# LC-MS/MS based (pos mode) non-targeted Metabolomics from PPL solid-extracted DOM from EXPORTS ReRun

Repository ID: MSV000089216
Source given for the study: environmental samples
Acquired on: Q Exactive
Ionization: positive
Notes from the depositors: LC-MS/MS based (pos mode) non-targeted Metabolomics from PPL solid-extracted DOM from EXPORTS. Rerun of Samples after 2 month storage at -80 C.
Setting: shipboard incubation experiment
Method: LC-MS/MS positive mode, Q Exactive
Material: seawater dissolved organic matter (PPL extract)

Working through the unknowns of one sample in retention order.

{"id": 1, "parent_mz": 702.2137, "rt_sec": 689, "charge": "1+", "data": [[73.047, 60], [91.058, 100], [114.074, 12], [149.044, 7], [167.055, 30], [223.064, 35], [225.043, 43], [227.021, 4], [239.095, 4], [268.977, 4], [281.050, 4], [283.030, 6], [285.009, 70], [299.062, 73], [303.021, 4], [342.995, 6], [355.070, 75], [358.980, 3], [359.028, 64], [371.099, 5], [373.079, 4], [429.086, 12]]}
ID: Likely siloxane background ion. (p = 0.95)

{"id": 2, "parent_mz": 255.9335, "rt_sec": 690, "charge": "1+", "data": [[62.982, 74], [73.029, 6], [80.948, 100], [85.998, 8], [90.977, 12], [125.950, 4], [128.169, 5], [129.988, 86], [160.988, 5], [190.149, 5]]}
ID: Likely inorganic or metal-containing ion. (p = 0.80)

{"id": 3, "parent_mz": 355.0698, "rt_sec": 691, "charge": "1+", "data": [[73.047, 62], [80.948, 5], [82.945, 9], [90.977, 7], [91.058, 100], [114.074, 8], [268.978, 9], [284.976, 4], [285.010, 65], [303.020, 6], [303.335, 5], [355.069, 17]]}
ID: Likely siloxane background ion. (p = 0.95)

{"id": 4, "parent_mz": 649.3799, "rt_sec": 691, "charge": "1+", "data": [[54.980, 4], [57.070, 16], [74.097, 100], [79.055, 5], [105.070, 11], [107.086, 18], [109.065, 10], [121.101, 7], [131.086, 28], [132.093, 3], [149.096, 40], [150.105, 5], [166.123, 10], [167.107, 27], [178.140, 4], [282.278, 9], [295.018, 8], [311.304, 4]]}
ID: Small ions: 166.123 C10H16NO+, 149.096 C10H13O+, 131.086 C10H11+, 109.065 C7H9O+, 107.086 C8H11+, 105.070 C8H9+, 74.097 C4H12N+, 57.070 C4H9+. No formula scored well. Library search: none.

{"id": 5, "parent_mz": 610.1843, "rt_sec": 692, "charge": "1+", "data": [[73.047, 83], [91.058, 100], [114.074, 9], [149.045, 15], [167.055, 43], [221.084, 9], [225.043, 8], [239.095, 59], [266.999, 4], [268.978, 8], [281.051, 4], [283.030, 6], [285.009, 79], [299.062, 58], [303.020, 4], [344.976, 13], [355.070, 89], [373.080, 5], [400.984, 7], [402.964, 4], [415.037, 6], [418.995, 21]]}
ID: Likely siloxane background ion. (p = 0.95)

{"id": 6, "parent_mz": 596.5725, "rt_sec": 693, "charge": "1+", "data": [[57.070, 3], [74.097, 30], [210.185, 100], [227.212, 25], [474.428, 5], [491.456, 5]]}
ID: Small ions: 74.097 C4H12N+. Ranked ion formulas (unconfirmed): C36H74N3O3+ (score 0.27, explains 57%). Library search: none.

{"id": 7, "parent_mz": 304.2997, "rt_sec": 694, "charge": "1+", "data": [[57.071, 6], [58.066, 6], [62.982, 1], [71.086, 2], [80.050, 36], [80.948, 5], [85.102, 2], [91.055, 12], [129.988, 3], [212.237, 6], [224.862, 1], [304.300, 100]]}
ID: Assigned ions: 91.055 C7H7+, 80.050 C5H6N+, 58.066 C3H8N+. [M]+ of C21H38N; probably Benzododecinium, CCCCCCCCCCCC[N+](C)(C)Cc1ccccc1 or a near isomer. (p = 0.71).
Structure candidates for C21H38N [M]+, most likely first: Benzododecinium, CCCCCCCCCCCC[N+](C)(C)Cc1ccccc1 (0.71); Cetylpyridinium, CCCCCCCCCCCCCCCC[n+]1ccccc1 (0.06); none of these (0.23)

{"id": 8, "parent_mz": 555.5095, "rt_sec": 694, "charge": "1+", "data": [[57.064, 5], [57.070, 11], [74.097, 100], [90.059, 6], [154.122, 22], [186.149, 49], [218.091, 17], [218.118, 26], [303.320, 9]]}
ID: Ranked ion formulas (unconfirmed): C33H67N2O4+ (score 0.77, explains 60%). Top candidate: [M+H]+ of C33H66N2O4. Assuming C33H67N2O4+: peaks explained: 186.149 C10H20NO2+, 154.122 C9H16NO+, 74.097 C4H12N+, 57.070 C4H9+. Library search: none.

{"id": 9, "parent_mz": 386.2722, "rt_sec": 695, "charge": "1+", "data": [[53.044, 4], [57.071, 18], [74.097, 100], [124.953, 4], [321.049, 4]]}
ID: Small ions: 74.097 C4H12N+. Ranked ion formulas (unconfirmed): C21H40NO3S+ (score 0.48, explains 49%). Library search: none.

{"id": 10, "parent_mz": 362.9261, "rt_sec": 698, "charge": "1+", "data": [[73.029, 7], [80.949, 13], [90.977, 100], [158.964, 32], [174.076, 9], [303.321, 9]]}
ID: Probably not a sample metabolite as such: salt cluster ion, C5H5O10Na6+. (p = 0.94)

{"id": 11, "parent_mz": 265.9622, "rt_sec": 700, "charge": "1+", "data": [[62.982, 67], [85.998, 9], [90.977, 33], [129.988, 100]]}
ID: Likely inorganic or metal-containing ion. (p = 0.80)

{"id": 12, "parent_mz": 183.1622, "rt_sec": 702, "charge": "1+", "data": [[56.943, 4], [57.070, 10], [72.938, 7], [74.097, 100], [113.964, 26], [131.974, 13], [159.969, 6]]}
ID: Small ions: 74.097 C4H12N+. No formula scored well. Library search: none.

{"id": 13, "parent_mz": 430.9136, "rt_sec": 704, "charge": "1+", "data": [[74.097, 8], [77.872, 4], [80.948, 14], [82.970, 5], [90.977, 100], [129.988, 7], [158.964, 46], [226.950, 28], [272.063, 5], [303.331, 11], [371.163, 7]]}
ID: Probably not a sample metabolite as such: salt cluster ion, C6H6O12Na7+. (p = 0.84)

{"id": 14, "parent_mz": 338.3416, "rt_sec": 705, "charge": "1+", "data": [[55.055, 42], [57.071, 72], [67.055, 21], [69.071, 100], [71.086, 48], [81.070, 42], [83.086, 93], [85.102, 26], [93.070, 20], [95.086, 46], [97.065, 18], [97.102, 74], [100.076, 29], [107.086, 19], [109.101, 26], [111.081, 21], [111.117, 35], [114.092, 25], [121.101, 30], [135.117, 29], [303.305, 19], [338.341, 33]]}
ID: Neutral losses: H2O + NH3 to 303.305. Assigned ions: 97.102 C7H13+, 95.086 C7H11+, 83.086 C6H11+, 71.086 C5H11+, 69.071 C5H9+, 57.071 C4H9+. Ion C22H44NO+, likely [M+H]+ of C22H43NO; structure open. Class: Fatty Acyls. (p = 0.93)

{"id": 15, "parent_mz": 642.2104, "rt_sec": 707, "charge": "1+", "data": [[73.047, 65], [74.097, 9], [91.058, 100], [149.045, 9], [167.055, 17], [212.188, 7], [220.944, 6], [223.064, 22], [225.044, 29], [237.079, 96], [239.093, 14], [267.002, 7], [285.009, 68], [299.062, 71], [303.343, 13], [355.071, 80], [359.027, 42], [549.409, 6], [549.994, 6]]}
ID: Likely siloxane background ion. (p = 0.95)

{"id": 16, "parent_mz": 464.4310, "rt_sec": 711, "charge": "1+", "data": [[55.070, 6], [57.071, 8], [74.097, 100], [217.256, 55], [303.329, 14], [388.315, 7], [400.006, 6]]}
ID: Composition C26H58NO5+; not identified further. Class: Organooxygen compounds. This scan alone may not settle the call. (p = 0.97)

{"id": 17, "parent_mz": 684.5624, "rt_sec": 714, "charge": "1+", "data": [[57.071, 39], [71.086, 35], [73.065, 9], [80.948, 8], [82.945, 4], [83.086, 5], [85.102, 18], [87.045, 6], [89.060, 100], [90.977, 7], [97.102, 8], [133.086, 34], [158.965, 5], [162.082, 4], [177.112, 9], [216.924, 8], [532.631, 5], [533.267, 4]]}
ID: Peaks explained: 85.102 C6H13+, 71.086 C5H11+, 57.071 C4H9+. Tentatively CCCCCCCCCCCCCCCCCCOCCOCCOCCOCCOCCOCCOCCOCCOCCO or a related isomer (C36H74O10, [M+NH4]+). Class: Organooxygen compounds. (p = 0.52).
Structure candidates for C36H74O10 [M+NH4]+, most likely first: CCCCCCCCCCCCCCCCCCOCCOCCOCCOCCOCCOCCOCCOCCOCCO (0.52); none of these (0.48)

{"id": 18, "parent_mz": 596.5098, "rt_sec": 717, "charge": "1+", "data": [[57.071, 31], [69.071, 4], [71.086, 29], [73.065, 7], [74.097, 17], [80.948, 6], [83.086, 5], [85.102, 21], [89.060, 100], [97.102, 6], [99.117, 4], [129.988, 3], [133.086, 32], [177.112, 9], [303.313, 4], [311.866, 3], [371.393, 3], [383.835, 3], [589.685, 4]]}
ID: Peaks explained: 71.086 C5H11+, 57.071 C4H9+. Ion C32H70NO8+, likely [M+NH4]+ of C32H66O8; structure open. Class: Organooxygen compounds. (p = 0.84).
Structure candidates for C32H66O8 [M+NH4]+, most likely first: CCCCCCCCCCCCCCCCCCOCCOCCOCCOCCOCCOCCOCCO (0.49); none of these (0.51)

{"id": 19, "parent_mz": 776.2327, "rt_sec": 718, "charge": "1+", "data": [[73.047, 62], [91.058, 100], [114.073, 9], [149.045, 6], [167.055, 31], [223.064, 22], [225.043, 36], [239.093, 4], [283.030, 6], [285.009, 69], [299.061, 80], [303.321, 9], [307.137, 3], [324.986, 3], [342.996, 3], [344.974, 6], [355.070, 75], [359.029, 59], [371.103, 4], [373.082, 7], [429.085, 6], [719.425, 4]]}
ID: Likely siloxane background ion. (p = 0.95)

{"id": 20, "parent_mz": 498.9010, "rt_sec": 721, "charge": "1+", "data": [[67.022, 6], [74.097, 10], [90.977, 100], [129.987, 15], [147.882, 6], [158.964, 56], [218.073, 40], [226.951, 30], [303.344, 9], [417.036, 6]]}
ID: Probably not a sample metabolite as such: salt cluster ion, C7H3O10F6Na6+. (p = 0.96)

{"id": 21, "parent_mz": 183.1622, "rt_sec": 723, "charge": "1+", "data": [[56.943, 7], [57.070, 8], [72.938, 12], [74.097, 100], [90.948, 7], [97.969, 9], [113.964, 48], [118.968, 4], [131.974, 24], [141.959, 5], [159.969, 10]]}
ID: Small ions: 74.097 C4H12N+. No formula scored well. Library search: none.

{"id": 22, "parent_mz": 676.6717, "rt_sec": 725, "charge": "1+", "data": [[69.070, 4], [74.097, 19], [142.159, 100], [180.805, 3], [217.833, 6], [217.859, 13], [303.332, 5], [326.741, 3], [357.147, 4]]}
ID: Small ions: 142.159 C9H20N+, 74.097 C4H12N+. Ranked ion formulas (unconfirmed): C43H86N3O2+ (score 0.17, explains 42%). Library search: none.
